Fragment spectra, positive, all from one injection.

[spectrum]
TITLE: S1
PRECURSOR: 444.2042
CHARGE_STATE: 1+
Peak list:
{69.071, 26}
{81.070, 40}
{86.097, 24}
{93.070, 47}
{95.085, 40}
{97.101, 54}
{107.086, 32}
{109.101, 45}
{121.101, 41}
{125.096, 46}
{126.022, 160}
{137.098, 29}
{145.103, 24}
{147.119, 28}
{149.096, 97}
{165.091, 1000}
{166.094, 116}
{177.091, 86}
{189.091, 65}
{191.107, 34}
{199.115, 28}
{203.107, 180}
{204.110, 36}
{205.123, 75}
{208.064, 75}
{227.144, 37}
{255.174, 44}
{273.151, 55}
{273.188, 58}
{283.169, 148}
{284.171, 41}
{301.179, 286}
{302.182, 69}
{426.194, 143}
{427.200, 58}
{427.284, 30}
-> Neutral losses: H2O to 426.194. Fragments with one fitting formula: 97.101 C7H13+. tR 3.4 min.

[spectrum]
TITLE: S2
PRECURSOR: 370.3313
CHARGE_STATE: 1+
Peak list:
{55.055, 29} <C4H7+>
{60.045, 41} <C2H6NO+>
{81.070, 59} <C6H9+>
{86.096, 68} <C5H12N+>
{93.070, 44} <C7H9+>
{95.085, 85} <C7H11+>
{105.071, 38} <C8H9+>
{107.085, 63} <C8H11+>
{109.101, 44} <C8H13+>
{119.087, 42} <C9H11+>
{121.101, 49} <C9H13+>
{131.086, 35} <C10H11+>
{133.101, 50} <C10H13+>
{143.085, 26} <C11H11+>
{145.101, 66} <C11H13+>
{147.117, 48} <C11H15+>
{157.101, 60} <C12H13+>
{159.117, 71} <C12H15+>
{161.132, 40} <C12H17+>
{171.117, 33} <C13H15+>
{173.133, 38} <C13H17+>
{185.133, 44} <C14H17+>
{197.133, 47}
{199.149, 37} <C15H19+>
{200.201, 31} <C12H26NO+>
{211.148, 67}
{216.196, 41} <C12H26NO2+>
{225.164, 31}
{227.143, 26}
{245.153, 26}
{252.186, 30}
{253.195, 49}
{335.237, 78}
{353.247, 297}
{354.249, 67}
{370.331, 1000} <precursor>
-> Composition C22H44NO3+; not identified further. A better scan would help confirm this. Estimated probability 0.93. tR 3.4 min.

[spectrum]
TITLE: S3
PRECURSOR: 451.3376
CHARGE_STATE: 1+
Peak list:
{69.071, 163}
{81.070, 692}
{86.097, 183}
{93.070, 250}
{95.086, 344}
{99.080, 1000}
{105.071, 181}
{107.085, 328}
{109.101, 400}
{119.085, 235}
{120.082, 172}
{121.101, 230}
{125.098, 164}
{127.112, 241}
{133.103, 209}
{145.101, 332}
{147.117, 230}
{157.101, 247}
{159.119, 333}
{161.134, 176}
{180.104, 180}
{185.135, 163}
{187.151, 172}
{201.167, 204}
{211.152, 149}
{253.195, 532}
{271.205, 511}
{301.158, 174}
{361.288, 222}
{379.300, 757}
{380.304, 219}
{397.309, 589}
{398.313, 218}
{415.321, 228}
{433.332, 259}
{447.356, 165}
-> Fragments with one fitting formula: 157.101 C12H13+, 147.117 C11H15+, 145.101 C11H13+, 121.101 C9H13+, 119.085 C9H11+, 109.101 C8H13+, 107.085 C8H11+, 105.071 C8H9+, 95.086 C7H11+, 93.070 C7H9+, 86.097 C5H12N+, 81.070 C6H9+, 69.071 C5H9+. Commonly read as 86.097 (leucine or isoleucine immonium), though other structures fit. tR 3.4 min.

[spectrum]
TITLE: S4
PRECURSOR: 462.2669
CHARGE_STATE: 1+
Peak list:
{81.070, 107} <C6H9+>
{85.065, 62} <C5H9O+>
{93.070, 63} <C7H9+>
{95.085, 94} <C7H11+>
{105.070, 83} <C8H9+>
{107.085, 130} <C8H11+>
{109.101, 62} <C8H13+>
{119.086, 89} <C9H11+>
{121.101, 73} <C9H13+>
{126.022, 1000} <C2H8NO3S+>
{131.086, 71} <C10H11+>
{133.101, 96} <C10H13+>
{135.117, 64} <C10H15+>
{145.101, 104} <C11H13+>
{147.117, 85} <C11H15+>
{157.101, 104} <C12H13+>
{159.117, 181} <C12H15+>
{161.132, 75} <C12H17+>
{171.117, 90} <C13H15+>
{183.117, 72} <C14H15+>
{185.132, 114} <C14H17+>
{199.148, 198} <C15H19+>
{208.064, 309} <C7H14NO4S+>
{209.132, 339} <C16H17+>
{210.136, 66}
{211.148, 89} <C16H19+>
{213.164, 191} <C16H21+>
{225.164, 83} <C17H21+>
{227.143, 302} <C16H19O+>
{227.178, 151} <C17H23+>
{241.194, 92} <C18H25+>
{319.241, 396} <C24H31+>
{320.245, 114}
{337.252, 712} <C24H33O+>
{338.255, 204}
{462.267, 666} <precursor>
-> Best ion formula, uncertain: C26H40NO4S+. Estimated probability 0.64. tR 3.4 min.

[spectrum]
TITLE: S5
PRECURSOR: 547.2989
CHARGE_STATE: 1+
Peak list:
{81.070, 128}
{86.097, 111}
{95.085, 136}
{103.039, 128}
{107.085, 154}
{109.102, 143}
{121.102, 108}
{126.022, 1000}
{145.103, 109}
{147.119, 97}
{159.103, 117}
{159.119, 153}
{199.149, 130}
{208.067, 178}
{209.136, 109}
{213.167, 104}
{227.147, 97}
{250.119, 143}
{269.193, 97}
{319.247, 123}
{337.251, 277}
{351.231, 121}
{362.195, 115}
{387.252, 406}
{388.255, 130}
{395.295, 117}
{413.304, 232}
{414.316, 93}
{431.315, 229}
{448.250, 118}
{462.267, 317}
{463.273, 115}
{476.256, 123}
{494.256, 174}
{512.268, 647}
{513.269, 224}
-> Fragments with one fitting formula: 121.102 C9H13+, 109.102 C8H13+, 107.085 C8H11+, 103.039 C4H7O3+, 95.085 C7H11+, 86.097 C5H12N+, 81.070 C6H9+. tR 3.4 min.

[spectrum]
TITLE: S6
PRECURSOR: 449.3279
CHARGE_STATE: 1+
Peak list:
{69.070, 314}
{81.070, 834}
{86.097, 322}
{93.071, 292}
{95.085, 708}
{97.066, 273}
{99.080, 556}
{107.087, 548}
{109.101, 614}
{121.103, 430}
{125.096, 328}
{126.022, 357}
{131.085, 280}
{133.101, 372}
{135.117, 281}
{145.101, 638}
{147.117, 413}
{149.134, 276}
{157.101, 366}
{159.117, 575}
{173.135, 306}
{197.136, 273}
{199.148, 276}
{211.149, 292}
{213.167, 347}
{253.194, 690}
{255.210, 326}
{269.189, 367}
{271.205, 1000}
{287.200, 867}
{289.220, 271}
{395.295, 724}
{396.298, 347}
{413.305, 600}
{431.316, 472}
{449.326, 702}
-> Neutral losses: H2O to 431.316, 2 H2O to 413.305, 3 H2O to 395.295. Fragments with one fitting formula: 159.117 C12H15+, 157.101 C12H13+, 147.117 C11H15+, 145.101 C11H13+, 135.117 C10H15+, 133.101 C10H13+, 131.085 C10H11+, 109.101 C8H13+, 107.087 C8H11+, 97.066 C6H9O+, 95.085 C7H11+, 93.071 C7H9+, 86.097 C5H12N+, 81.070 C6H9+, 69.070 C5H9+. Commonly read as 86.097 (leucine or isoleucine immonium), though other structures fit. tR 3.4 min.

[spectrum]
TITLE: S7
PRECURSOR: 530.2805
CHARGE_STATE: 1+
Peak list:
{62.061, 48} <C2H8NO+>
{70.066, 50} <C4H8N+>
{81.070, 88} <C6H9+>
{86.097, 71} <C5H12N+>
{93.070, 115} <C7H9+>
{95.085, 154} <C7H11+>
{105.071, 58} <C8H9+>
{107.085, 109} <C8H11+>
{109.101, 95} <C8H13+>
{119.087, 68} <C9H11+>
{121.101, 102} <C9H13+>
{124.044, 58}
{126.022, 805} <C2H8NO3S+>
{133.103, 80}
{135.117, 76} <C10H15+>
{145.101, 101} <C11H13+>
{147.119, 48}
{159.119, 78} <C9H19S+>
{161.134, 51}
{199.151, 62} <C12H23S+>
{208.067, 70}
{209.136, 49} <C13H21S+>
{210.046, 70}
{227.146, 49} <C13H23OS+>
{323.242, 53}
{335.243, 69}
{353.254, 54}
{387.207, 48} <C16H35O8S+>
{387.253, 1000} <C24H35O4+>
{388.256, 319}
{389.266, 47} <C24H37O4+>
{398.306, 124} <C23H44NO2S+>
{447.354, 65}
{478.271, 51}
{512.268, 288} <C26H42NO7S+>
{513.272, 133}
-> Best ion formula, uncertain: C26H44NO8S+. Estimated probability 0.88. tR 3.4 min.

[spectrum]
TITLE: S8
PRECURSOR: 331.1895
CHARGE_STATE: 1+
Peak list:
{75.044, 64} <C3H7O2+>
{81.070, 58} <C6H9+>
{95.085, 71} <C7H11+>
{107.085, 43} <C8H11+>
{147.080, 56} <C10H11O+>
{155.085, 44} <C12H11+>
{161.096, 60} <C11H13O+>
{162.055, 74}
{169.101, 44} <C13H13+>
{173.096, 78} <C12H13O+>
{180.065, 176}
{185.096, 36}
{187.112, 80} <C13H15O+>
{197.096, 48} <C14H13O+>
{199.112, 41} <C14H15O+>
{209.132, 154} <C16H17+>
{210.137, 43}
{211.112, 483} <C15H15O+>
{211.146, 76}
{212.115, 106}
{225.127, 53} <C16H17O+>
{249.163, 95} <C19H21+>
{251.178, 38}
{254.166, 42}
{267.174, 1000} <C19H23O+>
{268.177, 276}
{269.189, 58} <C19H25O+>
{285.184, 413} <C19H25O2+>
{286.187, 112}
{287.198, 36}
{313.118, 42}
{313.179, 81} <C20H25O3+>
{314.148, 190}
{314.177, 94}
{315.193, 42}
{331.189, 326} <precursor>
-> [M+H]+ of C20H26O4; a weak lead is 15-Hydroxy-7-oxodehydroabietic acid, CC(C)(O)c1ccc2c(c1)C(=O)CC1C(C)(C(=O)O)CCCC21C or something close to it. Class: Prenol lipids. Estimated probability 0.66. tR 3.4 min.
Structure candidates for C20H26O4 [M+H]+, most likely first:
- 15-Hydroxy-7-oxodehydroabietic acid, CC(C)(O)c1ccc2c(c1)C(=O)CC1C(C)(C(=O)O)CCCC21C (12%)
- C=C(CO)c1ccc2c(c1)C(O)CC1C(C)(C(=O)O)CCCC21C (12%)
- not listed (76%)

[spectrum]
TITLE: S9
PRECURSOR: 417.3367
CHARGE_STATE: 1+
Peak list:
{69.070, 111} <C5H9+>
{70.066, 76}
{81.070, 298} <C6H9+>
{86.097, 84}
{93.071, 81} <C7H9+>
{95.085, 142} <C7H11+>
{99.080, 390} <C6H11O+>
{105.071, 54} <C8H9+>
{107.087, 111} <C8H11+>
{109.101, 188} <C8H13+>
{119.087, 71} <C9H11+>
{120.082, 64}
{121.101, 103} <C9H13+>
{123.082, 59} <C8H11O+>
{123.118, 59}
{126.022, 89}
{127.112, 179} <C8H15O+>
{133.101, 98} <C10H13+>
{135.117, 106} <C10H15+>
{145.103, 69}
{147.117, 102} <C11H15+>
{149.133, 94} <C11H17+>
{159.116, 92} <C12H15+>
{166.086, 94}
{167.072, 57}
{171.119, 58}
{180.102, 129}
{253.198, 70}
{255.211, 122} <C19H27+>
{271.205, 161} <C19H27O+>
{273.221, 143} <C19H29O+>
{289.217, 107} <C19H29O2+>
{292.117, 160}
{294.135, 1000}
{295.139, 158}
{417.336, 707} <precursor>
-> Composition C27H45O3+; not identified further. Class: Steroids and steroid derivatives. Estimated probability 0.92. tR 3.4 min.

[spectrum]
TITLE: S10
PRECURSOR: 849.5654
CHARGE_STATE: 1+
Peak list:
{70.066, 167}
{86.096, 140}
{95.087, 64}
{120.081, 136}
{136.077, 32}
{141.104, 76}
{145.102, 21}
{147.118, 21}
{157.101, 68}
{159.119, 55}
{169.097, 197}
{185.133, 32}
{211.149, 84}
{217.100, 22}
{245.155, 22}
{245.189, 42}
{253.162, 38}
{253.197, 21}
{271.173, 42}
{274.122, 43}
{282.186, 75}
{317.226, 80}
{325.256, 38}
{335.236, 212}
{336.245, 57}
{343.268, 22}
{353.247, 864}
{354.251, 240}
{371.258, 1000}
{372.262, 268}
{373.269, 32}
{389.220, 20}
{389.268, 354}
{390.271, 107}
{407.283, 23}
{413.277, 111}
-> Fragments with one fitting formula: 157.101 C12H13+, 120.081 C8H10N+, 95.087 C7H11+, 86.096 C5H12N+, 70.066 C4H8N+. Commonly read as 70.066 (proline immonium), though other structures fit. tR 3.5 min.

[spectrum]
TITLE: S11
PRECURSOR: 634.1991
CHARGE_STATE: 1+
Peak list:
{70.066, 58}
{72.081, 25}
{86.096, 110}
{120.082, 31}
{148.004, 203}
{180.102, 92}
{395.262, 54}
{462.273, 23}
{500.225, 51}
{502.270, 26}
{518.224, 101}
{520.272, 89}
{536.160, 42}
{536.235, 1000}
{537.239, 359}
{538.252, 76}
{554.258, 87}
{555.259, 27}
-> Fragments with one fitting formula: 86.096 C5H12N+, 70.066 C4H8N+. tR 3.5 min.

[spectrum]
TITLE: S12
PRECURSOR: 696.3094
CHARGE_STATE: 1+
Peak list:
{70.066, 52} <C4H8N+>
{72.082, 40}
{86.097, 130} <C5H12N+>
{120.082, 51} <C8H10N+>
{126.023, 39}
{180.102, 171} <C10H14NO2+>
{209.136, 85} <C13H21S+>
{211.115, 187} <C12H19OS+>
{229.137, 36}
{249.167, 88} <C16H25S+>
{255.151, 42}
{257.169, 44} <C13H25N2OS+>
{267.174, 1000}
{268.154, 36}
{268.182, 147}
{281.131, 48}
{301.154, 388}
{302.161, 49}
{313.178, 425}
{314.186, 46}
{330.210, 37}
{331.196, 114}
{346.191, 214}
{347.197, 49}
{348.207, 174}
{349.210, 63}
{405.210, 49}
{406.150, 156}
{408.168, 103}
{450.177, 150}
{462.275, 45}
{513.226, 117}
{571.218, 194}
{572.229, 186}
{573.233, 159}
{696.307, 156} <precursor>
-> Likely formula C35H45N5O8S ([M+H]+, ion C35H46N5O8S+). Class: Tetrapyrroles and derivatives. Estimated probability 0.76. tR 3.5 min.

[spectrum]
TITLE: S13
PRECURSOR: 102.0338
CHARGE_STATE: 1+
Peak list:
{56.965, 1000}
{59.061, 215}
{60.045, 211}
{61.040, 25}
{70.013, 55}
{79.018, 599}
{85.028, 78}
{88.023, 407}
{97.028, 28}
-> No annotation. tR 3.5 min.

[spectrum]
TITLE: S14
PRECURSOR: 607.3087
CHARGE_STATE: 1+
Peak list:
{70.065, 26}
{86.096, 35}
{116.071, 22}
{120.081, 21}
{124.076, 91} <C7H10NO+>
{126.022, 39}
{164.070, 40}
{166.086, 24}
{180.102, 940} <C10H14NO2+>
{181.106, 31}
{182.082, 29}
{257.128, 22}
{287.137, 36}
{299.138, 20}
{301.154, 615} <C17H21N2O3+>
{302.157, 119}
{303.169, 498} <C17H23N2O3+>
{304.173, 29}
{315.134, 61} <C17H19N2O4+>
{317.149, 1000} <C17H21N2O4+>
{318.153, 184}
{319.162, 28}
{347.160, 20}
{359.157, 30}
{482.229, 41}
{484.243, 50} <C26H34N3O6+>
{492.277, 22}
-> Likely formula C33H42N4O7 ([M+H]+, ion C33H43N4O7+). Class: Tetrapyrroles and derivatives. Estimated probability 0.75. tR 3.5 min.

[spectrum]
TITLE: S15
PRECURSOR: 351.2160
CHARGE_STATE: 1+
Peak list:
{81.070, 318} <C6H9+>
{93.071, 200} <C7H9+>
{95.085, 368} <C7H11+>
{105.070, 236} <C8H9+>
{107.087, 336} <C8H11+>
{109.101, 293} <C8H13+>
{119.086, 236} <C9H11+>
{121.101, 297} <C9H13+>
{126.022, 195}
{133.103, 271}
{143.086, 177} <C11H11+>
{145.103, 324}
{147.117, 292} <C11H15+>
{157.101, 372} <C12H13+>
{159.117, 313} <C12H15+>
{171.117, 221} <C13H15+>
{185.135, 187}
{197.133, 180}
{199.148, 191} <C15H19+>
{209.133, 487}
{211.148, 413}
{227.143, 297}
{251.180, 263} <C19H23+>
{257.194, 344}
{269.189, 660} <C19H25O+>
{287.199, 546} <C19H27O2+>
{288.204, 176}
{289.220, 275}
{303.194, 869} <C19H27O3+>
{304.198, 273}
{305.215, 347}
{315.202, 305}
{317.218, 197}
{333.213, 1000}
{334.217, 289}
{335.237, 468}
-> Likely formula C20H30O5 ([M+H]+, ion C20H31O5+). Estimated probability 0.91. tR 3.5 min.

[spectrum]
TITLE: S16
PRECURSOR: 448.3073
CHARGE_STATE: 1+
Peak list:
{76.039, 455} <C2H6NO2+>
{81.070, 566} <C6H9+>
{93.071, 294} <C7H9+>
{95.085, 507} <C7H11+>
{99.080, 503} <C6H11O+>
{105.071, 223} <C8H9+>
{107.086, 474} <C8H11+>
{109.101, 578} <C8H13+>
{119.086, 256} <C9H11+>
{121.101, 362} <C9H13+>
{131.086, 281} <C10H11+>
{133.103, 294}
{135.117, 231} <C10H15+>
{145.101, 412} <C11H13+>
{147.117, 328} <C11H15+>
{157.103, 335}
{159.117, 514} <C12H15+>
{161.133, 239} <C12H17+>
{171.117, 265} <C13H15+>
{173.132, 248} <C13H17+>
{185.132, 275} <C14H17+>
{197.133, 270} <C15H17+>
{199.151, 308}
{209.133, 381} <C16H17+>
{211.149, 296} <C16H19+>
{213.164, 343} <C16H21+>
{227.143, 318} <C16H19O+>
{253.195, 437} <C19H25+>
{271.205, 718} <C19H27O+>
{287.200, 279} <C19H27O2+>
{319.242, 422} <C24H31+>
{337.252, 771} <C24H33O+>
{395.295, 500}
{412.285, 1000} <C26H38NO3+>
{413.296, 552}
{431.317, 256}
-> Composition C26H42NO5+; not identified further. Class: Steroids and steroid derivatives. A better scan would help confirm this. Estimated probability 0.94. tR 3.5 min.

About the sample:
Species: Mus musculus
MS platform: Q-Exactive
Preparation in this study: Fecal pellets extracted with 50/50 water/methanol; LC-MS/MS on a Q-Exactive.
Cage: 4
Genotype: LDLR knockout
Latitude and longitude as deposited: 32.84 N, 117.26 W
Treatment: room air control
Time: collection 9
Setting: On counter
Material: feces
Dose: 8 weeks
Extract: 50/50 water/methanol
Medium: high-fat diet
Study: Mouse Fecal Metabolites
MassIVE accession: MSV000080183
